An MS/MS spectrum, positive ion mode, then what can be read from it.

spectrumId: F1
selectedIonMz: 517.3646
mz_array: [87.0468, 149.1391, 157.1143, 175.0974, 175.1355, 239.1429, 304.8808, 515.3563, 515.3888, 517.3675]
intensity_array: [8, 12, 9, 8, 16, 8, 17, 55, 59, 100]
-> Low-mass fragments fit 149.1391 C5H17N4O+. RT 8.6 min.

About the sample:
Source: Homo sapiens
Acquired on: maXis impact HD
Study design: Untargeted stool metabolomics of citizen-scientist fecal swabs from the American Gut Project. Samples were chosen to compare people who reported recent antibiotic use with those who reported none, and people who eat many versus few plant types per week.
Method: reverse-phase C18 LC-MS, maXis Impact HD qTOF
Material: stool (fecal swab)
Extract: 90% ethanol-water
Data set: American Gut Phase 1 - Metabolomics
Accession: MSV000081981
